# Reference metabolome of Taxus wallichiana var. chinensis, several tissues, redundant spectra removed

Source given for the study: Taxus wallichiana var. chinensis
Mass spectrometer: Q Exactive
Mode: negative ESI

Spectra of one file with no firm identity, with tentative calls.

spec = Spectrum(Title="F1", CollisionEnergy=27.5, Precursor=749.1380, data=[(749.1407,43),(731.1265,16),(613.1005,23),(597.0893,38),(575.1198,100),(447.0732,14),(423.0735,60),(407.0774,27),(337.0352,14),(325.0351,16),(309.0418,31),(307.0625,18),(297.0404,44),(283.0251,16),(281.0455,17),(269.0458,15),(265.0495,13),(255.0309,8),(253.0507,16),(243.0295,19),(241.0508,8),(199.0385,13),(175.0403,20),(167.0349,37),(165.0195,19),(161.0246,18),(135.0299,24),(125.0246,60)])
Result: Tentative composition C36H29O18-.
Annotated peaks: m/z 125.0246 C6H5O3- | m/z 135.0299 C4H7O5- | m/z 161.0246 C9H5O3- | m/z 165.0195 C8H5O4- | m/z 167.0349 C8H7O4- | m/z 175.0403 C10H7O3- | m/z 241.0508 C14H9O4- | m/z 243.0295 C13H7O5- | m/z 253.0507 C15H9O4- | m/z 269.0458 C15H9O5- | m/z 281.0455 C16H9O5- | m/z 297.0404 C16H9O6- | m/z 325.0351 C17H9O7- | m/z 407.0774 C22H15O8- | m/z 423.0735 C22H15O9- | m/z 447.0732 C24H15O9- | m/z 575.1198 C30H23O12- | m/z 597.0893 C28H21O15- | m/z 613.1005 C32H21O13- | m/z 731.1265 C36H27O17- (H2O lost) | m/z 749.1407 precursor

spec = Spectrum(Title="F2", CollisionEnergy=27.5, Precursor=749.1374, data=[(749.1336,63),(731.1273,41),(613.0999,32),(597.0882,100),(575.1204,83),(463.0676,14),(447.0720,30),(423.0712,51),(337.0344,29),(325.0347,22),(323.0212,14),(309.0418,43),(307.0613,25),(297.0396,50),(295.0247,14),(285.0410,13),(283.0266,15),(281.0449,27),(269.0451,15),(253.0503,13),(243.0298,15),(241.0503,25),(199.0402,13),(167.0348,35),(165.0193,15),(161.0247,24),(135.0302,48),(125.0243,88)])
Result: Tentative composition C36H29O18-.
Annotated peaks: m/z 125.0243 C6H5O3- | m/z 135.0302 C4H7O5- | m/z 161.0247 C9H5O3- | m/z 165.0193 C8H5O4- | m/z 167.0348 C8H7O4- | m/z 199.0402 C12H7O3- | m/z 241.0503 C14H9O4- | m/z 243.0298 C13H7O5- | m/z 253.0503 C15H9O4- | m/z 269.0451 C15H9O5- | m/z 281.0449 C16H9O5- | m/z 285.0410 C15H9O6- | m/z 307.0613 C18H11O5- | m/z 325.0347 C17H9O7- | m/z 447.0720 C24H15O9- | m/z 463.0676 C24H15O10- | m/z 575.1204 C30H23O12- | m/z 597.0882 C28H21O15- | m/z 613.0999 C32H21O13- | m/z 731.1273 C36H27O17- (H2O lost) | m/z 749.1336 precursor

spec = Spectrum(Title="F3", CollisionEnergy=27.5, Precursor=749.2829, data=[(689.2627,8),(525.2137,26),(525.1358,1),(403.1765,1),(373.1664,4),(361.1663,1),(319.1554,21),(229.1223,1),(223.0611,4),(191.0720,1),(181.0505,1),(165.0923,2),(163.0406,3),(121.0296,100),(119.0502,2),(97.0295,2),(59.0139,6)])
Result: Tentatively CC(=O)OC1C(=O)C2(C)C(O)CC3OCC3(OC(C)=O)C2C(OC(=O)c2ccccc2)C2(O)CC(OC(=O)C(O)C(O)c3ccccc3)C(C)=C1C2(C)C (C40H46O14, [M-H]-). Likely class: Prenol lipids.
Ranked candidates for C40H46O14 [M-H]-: CC(=O)OC1C(=O)C2(C)C(O)CC3OCC3(OC(C)=O)C2C(OC(=O)c2ccccc2)C2(O)CC(OC(=O)C(O)C(O)c3ccccc3)C(C)=C1C2(C)C (0.65) | other (0.35)
Annotated peaks: m/z 59.0139 C2H3O2- | m/z 121.0296 C7H5O2- | m/z 223.0611 C11H11O5- | m/z 319.1554 C18H23O5- | m/z 373.1664 C21H25O6- | m/z 525.2137 C29H33O9- | m/z 689.2627 C38H41O12- (C2H4O2 lost)

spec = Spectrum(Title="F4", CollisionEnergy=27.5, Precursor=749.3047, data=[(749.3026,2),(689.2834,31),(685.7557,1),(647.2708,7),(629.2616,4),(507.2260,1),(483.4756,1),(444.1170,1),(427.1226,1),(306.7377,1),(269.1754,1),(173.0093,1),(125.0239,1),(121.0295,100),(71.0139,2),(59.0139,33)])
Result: Tentative composition C37H49O16-.
Annotated peaks: m/z 59.0139 C2H3O2- | m/z 121.0295 C7H5O2- | m/z 629.2616 C33H41O12- | m/z 647.2708 C33H43O13- | m/z 689.2834 C35H45O14- (C2H4O2 lost) | m/z 749.3026 precursor

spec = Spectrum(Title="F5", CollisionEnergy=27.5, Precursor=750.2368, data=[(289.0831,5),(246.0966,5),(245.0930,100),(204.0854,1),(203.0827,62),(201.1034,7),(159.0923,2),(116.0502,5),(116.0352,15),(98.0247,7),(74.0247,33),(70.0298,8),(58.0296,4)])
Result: By mass alone: 116.0502 C8H6N-, 116.0352 C4H6NO3-, 98.0247 C4H4NO2-, 74.0247 C2H4NO2-, 70.0298 C3H4NO-. Possible markers: 74.0247 (glycinate).

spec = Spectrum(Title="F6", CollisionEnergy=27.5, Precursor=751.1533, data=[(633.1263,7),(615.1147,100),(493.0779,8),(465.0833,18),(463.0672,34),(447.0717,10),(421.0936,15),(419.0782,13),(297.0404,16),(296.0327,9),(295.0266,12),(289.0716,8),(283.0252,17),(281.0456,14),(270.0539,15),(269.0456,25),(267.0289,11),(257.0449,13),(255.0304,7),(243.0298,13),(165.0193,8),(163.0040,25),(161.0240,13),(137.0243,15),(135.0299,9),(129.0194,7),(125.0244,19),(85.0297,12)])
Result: Tentative composition C36H31O18-.
Annotated peaks: m/z 85.0297 C4H5O2- | m/z 125.0244 C6H5O3- | m/z 129.0194 C5H5O4- | m/z 135.0299 C4H7O5- | m/z 137.0243 C7H5O3- | m/z 161.0240 C9H5O3- | m/z 165.0193 C8H5O4- | m/z 243.0298 C13H7O5- | m/z 257.0449 C14H9O5- | m/z 269.0456 C15H9O5- | m/z 270.0539 C15H10O5-• | m/z 281.0456 C16H9O5- | m/z 289.0716 C15H13O6- | m/z 297.0404 C16H9O6- | m/z 419.0782 C23H15O8- | m/z 421.0936 C23H17O8- | m/z 447.0717 C24H15O9- | m/z 463.0672 C24H15O10- | m/z 465.0833 C24H17O10- | m/z 493.0779 C25H17O11- | m/z 615.1147 C32H23O13- | m/z 633.1263 C32H25O14-

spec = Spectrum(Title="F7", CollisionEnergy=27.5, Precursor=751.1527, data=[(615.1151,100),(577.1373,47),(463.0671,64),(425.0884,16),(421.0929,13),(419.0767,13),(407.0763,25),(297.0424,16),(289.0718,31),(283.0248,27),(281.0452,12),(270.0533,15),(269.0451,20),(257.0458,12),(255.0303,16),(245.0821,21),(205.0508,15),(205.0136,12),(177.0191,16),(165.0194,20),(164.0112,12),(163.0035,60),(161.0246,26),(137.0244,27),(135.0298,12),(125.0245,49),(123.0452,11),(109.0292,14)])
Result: Tentative composition C36H31O18-.
Annotated peaks: m/z 109.0292 C6H5O2- | m/z 123.0452 C7H7O2- | m/z 125.0245 C6H5O3- | m/z 135.0298 C4H7O5- | m/z 137.0244 C7H5O3- | m/z 161.0246 C9H5O3- | m/z 165.0194 C8H5O4- | m/z 177.0191 C9H5O4- | m/z 205.0508 C11H9O4- | m/z 245.0821 C14H13O4- | m/z 257.0458 C14H9O5- | m/z 269.0451 C15H9O5- | m/z 270.0533 C15H10O5-• | m/z 281.0452 C16H9O5- | m/z 289.0718 C15H13O6- | m/z 419.0767 C23H15O8- | m/z 421.0929 C23H17O8- | m/z 425.0884 C22H17O9- | m/z 463.0671 C24H15O10- | m/z 577.1373 C30H25O12- | m/z 615.1151 C32H23O13-

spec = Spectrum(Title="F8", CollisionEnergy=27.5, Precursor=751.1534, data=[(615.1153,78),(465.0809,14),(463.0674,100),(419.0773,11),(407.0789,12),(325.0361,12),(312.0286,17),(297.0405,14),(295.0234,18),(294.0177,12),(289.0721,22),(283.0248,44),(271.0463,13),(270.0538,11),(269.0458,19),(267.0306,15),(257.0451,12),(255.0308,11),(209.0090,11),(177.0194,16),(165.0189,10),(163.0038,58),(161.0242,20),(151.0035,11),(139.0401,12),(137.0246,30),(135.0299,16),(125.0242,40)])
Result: Tentative composition C36H31O18-.
Annotated peaks: m/z 125.0242 C6H5O3- | m/z 135.0299 C4H7O5- | m/z 137.0246 C7H5O3- | m/z 139.0401 C7H7O3- | m/z 161.0242 C9H5O3- | m/z 165.0189 C8H5O4- | m/z 177.0194 C9H5O4- | m/z 209.0090 C9H5O6- | m/z 257.0451 C14H9O5- | m/z 269.0458 C15H9O5- | m/z 270.0538 C15H10O5-• | m/z 271.0463 C11H11O8- | m/z 289.0721 C15H13O6- | m/z 297.0405 C16H9O6- | m/z 325.0361 C17H9O7- | m/z 419.0773 C23H15O8- | m/z 463.0674 C24H15O10- | m/z 615.1153 C32H23O13-

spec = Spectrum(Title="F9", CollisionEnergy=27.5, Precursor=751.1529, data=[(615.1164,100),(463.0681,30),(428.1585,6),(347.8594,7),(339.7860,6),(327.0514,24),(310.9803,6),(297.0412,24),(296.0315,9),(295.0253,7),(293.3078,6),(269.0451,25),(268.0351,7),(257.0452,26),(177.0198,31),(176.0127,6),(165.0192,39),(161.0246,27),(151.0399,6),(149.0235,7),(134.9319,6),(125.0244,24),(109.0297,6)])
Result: Tentative composition C36H31O18-.
Annotated peaks: m/z 109.0297 C6H5O2- | m/z 125.0244 C6H5O3- | m/z 151.0399 C8H7O3- | m/z 161.0246 C9H5O3- | m/z 165.0192 C8H5O4- | m/z 177.0198 C9H5O4- | m/z 257.0452 C14H9O5- | m/z 269.0451 C15H9O5- | m/z 297.0412 C16H9O6- | m/z 327.0514 C17H11O7- | m/z 463.0681 C24H15O10- | m/z 615.1164 C32H23O13-

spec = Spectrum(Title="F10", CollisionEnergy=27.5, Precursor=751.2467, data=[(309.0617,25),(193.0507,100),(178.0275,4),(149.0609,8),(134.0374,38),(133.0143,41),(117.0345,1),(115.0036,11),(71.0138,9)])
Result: Tentative formulas, best first: C35H43O18-, score 0.77. Top candidate: [M-H]- of C35H44O18. If C35H43O18-: fragment formulas: 309.0617 C14H13O8-, 193.0507 C10H9O4-, 149.0609 C9H9O2-, 133.0143 C4H5O5-, 115.0036 C4H3O4-, 71.0138 C3H3O2-.

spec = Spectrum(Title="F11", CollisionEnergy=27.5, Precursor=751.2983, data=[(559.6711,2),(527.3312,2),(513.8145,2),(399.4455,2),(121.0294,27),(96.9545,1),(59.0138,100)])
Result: Tentative composition C40H47O14-.
Ranked candidates for C40H48O14 [M-H]-: Trigohownin I, (rel)-, C=C(C)C1(OC(=O)c2ccccc2)C(O)C(C)C2(O)C(C(OC(C)=O)C(C)(O)C(OC(=O)c3ccccc3)C3(O)C(OC(C)=O)C(C)CC23)C1OC(C)=O (0.13) | other (0.87)
Annotated peaks: m/z 59.0138 C2H3O2- | m/z 121.0294 C7H5O2-

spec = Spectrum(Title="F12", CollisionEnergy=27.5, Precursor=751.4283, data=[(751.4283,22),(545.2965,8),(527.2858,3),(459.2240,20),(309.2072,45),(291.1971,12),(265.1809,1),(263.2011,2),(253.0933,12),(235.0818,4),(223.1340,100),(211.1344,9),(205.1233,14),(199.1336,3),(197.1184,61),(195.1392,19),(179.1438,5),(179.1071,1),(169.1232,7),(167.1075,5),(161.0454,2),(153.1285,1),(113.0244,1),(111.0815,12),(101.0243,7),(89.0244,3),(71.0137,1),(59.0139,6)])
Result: Tentative formulas, best first: C40H63O13-, score 0.79. If C40H63O13-: main product ions: 545.2965 C27H45O11-, 459.2240 C22H35O10-, 309.2072 C18H29O4-, 291.1971 C18H27O3-, 253.0933 C9H17O8-, 235.0818 C9H15O7-, 223.1340 C13H19O3-, 211.1344 C12H19O3-, 205.1233 C13H17O2-, 197.1184 C11H17O3-, 195.1392 C12H19O2-, 179.1438 C12H19O-, 169.1232 C10H17O2-, 167.1075 C10H15O2-, 111.0815 C7H11O-, 101.0243 C4H5O3-, 59.0139 C2H3O2-.

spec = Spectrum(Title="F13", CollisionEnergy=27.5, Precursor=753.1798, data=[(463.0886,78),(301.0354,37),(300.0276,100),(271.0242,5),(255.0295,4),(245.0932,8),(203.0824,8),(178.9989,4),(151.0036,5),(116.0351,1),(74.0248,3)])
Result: Tentative formulas, best first: C23H37N4O24-, score 0.68. If C23H37N4O24-: fragment formulas: 463.0886 C21H19O12-, 301.0354 C15H9O7-, 245.0932 C13H13N2O3-, 203.0824 C11H11N2O2-.

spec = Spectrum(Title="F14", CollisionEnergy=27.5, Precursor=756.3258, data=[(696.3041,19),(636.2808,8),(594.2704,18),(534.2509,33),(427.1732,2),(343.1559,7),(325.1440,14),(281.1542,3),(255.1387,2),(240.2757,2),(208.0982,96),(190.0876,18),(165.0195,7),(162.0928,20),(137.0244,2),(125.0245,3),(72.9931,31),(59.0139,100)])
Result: Mass differences fit C2H4O2 to 696.3041. By mass alone: 72.9931 C2HO3-, 59.0139 C2H3O2-.

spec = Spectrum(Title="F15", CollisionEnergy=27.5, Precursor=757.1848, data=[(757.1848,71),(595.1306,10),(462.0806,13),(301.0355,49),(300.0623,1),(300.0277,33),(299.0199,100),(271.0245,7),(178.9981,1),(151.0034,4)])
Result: [M-H]- of C32H38O21; a weak lead is O=c1c(OC2OC(CO)C(O)C(O)C2OC2OCC(O)C(O)C2O)c(-c2ccc(O)c(O)c2)oc2cc(OC3OC(CO)C(O)C(O)C3O)cc(O)c12 or something close to it. Likely class: Flavonoids.
Annotated peaks: m/z 300.0277 C15H8O7-• | m/z 301.0355 C15H9O7- | m/z 462.0806 C21H18O12-• | m/z 595.1306 C26H27O16- | m/z 757.1848 precursor

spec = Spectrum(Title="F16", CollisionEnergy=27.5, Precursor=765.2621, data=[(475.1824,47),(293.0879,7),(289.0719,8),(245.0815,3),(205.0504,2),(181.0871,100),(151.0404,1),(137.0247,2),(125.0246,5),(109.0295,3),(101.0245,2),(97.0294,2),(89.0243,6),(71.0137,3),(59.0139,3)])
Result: Tentative composition C36H45O18-.
Annotated peaks: m/z 89.0243 C3H5O3- | m/z 125.0246 C6H5O3- | m/z 181.0871 C10H13O3- | m/z 289.0719 C15H13O6- | m/z 293.0879 C11H17O9- | m/z 475.1824 C21H31O12-

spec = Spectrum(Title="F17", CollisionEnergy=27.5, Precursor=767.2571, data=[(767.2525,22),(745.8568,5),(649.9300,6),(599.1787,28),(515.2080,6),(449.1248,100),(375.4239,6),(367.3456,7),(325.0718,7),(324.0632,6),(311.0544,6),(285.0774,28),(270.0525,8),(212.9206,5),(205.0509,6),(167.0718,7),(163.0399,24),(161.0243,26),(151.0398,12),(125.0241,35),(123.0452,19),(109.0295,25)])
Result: By mass alone: 167.0718 C9H11O3-, 151.0398 C8H7O3-, 125.0241 C6H5O3-, 123.0452 C7H7O2-, 109.0295 C6H5O2-.

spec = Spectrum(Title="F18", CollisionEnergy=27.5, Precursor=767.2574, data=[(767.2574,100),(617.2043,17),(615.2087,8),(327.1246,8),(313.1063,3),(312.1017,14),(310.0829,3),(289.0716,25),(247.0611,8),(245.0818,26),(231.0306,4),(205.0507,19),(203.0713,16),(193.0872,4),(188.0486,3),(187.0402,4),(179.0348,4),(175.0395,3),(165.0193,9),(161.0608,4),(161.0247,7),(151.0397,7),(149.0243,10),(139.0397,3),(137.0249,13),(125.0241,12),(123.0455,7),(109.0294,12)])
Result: By mass alone: 139.0397 C7H7O3-, 125.0241 C6H5O3-, 123.0455 C7H7O2-, 109.0294 C6H5O2-.

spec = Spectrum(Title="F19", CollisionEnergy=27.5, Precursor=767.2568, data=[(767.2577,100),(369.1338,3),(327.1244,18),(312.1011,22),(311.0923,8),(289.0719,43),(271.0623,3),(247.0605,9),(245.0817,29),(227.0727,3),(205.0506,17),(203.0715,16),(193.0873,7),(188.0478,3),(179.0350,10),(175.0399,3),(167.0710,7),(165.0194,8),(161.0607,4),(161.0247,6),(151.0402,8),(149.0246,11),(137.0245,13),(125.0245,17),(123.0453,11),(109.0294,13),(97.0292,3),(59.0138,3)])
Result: By mass alone: 125.0245 C6H5O3-, 123.0453 C7H7O2-, 109.0294 C6H5O2-, 97.0292 C5H5O2-, 59.0138 C2H3O2-.
